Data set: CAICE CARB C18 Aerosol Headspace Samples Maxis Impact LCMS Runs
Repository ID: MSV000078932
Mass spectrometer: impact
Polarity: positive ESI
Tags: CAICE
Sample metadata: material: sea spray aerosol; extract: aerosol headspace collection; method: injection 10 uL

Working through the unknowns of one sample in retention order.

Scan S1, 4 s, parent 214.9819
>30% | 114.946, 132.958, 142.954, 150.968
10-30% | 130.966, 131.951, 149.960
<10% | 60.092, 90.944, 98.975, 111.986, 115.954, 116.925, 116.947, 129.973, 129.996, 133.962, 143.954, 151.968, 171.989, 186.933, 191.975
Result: Reads as inorganic or metal-containing ion.

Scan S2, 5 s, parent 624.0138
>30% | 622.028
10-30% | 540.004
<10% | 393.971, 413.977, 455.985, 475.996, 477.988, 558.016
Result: Reads as inorganic or metal-containing ion. This scan alone may not settle the call.

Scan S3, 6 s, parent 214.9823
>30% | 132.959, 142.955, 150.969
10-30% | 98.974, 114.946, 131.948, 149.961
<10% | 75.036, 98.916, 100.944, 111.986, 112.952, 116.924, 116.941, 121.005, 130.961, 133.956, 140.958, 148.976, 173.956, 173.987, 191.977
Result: Reads as inorganic or metal-containing ion.

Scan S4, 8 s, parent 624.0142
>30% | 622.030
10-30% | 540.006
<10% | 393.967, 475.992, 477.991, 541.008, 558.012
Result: Reads as inorganic or metal-containing ion. This scan alone may not settle the call.

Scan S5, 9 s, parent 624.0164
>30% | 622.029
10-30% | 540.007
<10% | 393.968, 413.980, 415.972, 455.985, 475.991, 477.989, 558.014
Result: Reads as inorganic or metal-containing ion. This scan alone may not settle the call.

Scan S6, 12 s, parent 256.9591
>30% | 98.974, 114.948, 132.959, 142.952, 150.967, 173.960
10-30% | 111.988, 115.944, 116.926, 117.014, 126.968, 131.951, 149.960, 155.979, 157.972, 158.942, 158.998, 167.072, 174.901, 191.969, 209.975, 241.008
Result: Reads as inorganic or metal-containing ion. This scan alone may not settle the call.

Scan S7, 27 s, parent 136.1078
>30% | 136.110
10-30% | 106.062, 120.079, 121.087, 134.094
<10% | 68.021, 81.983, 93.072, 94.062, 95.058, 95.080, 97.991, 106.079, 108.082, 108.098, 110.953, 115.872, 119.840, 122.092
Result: Precursor loses C3H6 to 94.062.

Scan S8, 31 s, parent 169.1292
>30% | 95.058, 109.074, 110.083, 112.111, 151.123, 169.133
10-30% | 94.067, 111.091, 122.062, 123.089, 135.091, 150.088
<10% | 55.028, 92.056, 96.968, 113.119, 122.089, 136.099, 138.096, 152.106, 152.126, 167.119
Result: Precursor loses C2H6O to 123.089.

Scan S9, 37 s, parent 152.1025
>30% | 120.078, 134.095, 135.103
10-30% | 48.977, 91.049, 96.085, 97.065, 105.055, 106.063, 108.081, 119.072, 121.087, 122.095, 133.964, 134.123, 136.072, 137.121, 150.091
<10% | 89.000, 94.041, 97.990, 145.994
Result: Precursor loses CH4O to 120.078.

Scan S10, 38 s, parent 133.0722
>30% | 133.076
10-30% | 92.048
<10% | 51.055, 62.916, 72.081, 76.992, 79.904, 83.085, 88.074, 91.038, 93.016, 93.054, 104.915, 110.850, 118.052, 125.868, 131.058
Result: By mass alone: 91.038 C3H7O3+, 88.074 C4H10NO+, 72.081 C4H10N+.

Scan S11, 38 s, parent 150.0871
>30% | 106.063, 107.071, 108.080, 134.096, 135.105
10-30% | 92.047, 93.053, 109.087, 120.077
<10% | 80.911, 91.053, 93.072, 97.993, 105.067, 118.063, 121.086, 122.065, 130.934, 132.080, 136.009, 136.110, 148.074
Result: Precursor loses CH2O to 120.077. By mass alone: 121.086 C5H13O3+, 93.053 C3H9O3+.

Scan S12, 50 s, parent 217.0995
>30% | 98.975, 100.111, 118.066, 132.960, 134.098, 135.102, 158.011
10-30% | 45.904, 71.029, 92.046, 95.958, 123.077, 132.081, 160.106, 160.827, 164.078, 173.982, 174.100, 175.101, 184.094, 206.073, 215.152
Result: By mass alone: 100.111 C6H14N+.

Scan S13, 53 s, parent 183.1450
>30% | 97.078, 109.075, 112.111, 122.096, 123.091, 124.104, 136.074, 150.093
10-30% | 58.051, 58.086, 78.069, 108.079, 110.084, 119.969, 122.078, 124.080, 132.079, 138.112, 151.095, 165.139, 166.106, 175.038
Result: Unknown.

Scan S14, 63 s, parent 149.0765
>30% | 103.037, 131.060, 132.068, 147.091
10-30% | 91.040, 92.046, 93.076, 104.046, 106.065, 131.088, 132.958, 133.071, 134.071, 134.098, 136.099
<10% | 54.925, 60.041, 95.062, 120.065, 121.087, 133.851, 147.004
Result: No confident match or formula.

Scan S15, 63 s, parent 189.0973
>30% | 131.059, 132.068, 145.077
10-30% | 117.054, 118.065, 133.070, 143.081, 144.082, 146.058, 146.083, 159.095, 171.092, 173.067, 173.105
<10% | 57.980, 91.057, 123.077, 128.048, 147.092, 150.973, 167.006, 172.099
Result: By mass alone: 117.054 C5H9O3+.

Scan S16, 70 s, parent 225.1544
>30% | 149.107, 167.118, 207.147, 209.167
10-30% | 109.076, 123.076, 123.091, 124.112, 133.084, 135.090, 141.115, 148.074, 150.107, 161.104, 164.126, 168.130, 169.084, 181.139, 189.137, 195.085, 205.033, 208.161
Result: Precursor loses H2O to 207.147. By mass alone: 164.126 C7H18NO3+.

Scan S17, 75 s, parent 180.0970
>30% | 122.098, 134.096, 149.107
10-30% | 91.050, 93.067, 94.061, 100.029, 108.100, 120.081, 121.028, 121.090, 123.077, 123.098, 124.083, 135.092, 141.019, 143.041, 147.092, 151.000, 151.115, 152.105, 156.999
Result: Unassigned.

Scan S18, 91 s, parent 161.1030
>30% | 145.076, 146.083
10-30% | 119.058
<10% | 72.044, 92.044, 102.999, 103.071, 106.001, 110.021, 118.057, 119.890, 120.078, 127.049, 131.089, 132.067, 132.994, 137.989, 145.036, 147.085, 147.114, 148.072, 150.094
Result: Precursor loses C3H6 to 119.058. By mass alone: 72.044 C3H6NO+.

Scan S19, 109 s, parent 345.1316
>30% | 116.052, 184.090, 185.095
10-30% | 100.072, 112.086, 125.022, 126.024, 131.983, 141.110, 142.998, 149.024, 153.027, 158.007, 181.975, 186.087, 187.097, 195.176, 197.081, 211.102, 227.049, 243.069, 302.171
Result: Ion formula probably C19H21O6+.

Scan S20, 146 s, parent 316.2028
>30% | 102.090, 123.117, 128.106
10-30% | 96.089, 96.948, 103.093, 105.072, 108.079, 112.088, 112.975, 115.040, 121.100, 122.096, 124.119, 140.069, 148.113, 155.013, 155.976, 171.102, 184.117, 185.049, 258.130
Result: Formula candidates: C15H30N3O2S+ (78% of fragment height).

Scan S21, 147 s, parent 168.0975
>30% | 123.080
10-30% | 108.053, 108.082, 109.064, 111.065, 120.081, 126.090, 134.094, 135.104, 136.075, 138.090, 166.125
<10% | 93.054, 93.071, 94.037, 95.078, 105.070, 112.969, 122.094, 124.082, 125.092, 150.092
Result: By mass alone: 93.071 C7H9+, 93.054 C3H9O3+.

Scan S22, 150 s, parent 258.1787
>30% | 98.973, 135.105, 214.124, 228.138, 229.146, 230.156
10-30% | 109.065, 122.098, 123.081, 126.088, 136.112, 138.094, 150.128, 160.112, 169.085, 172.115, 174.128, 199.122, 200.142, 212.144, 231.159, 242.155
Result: Not annotated.
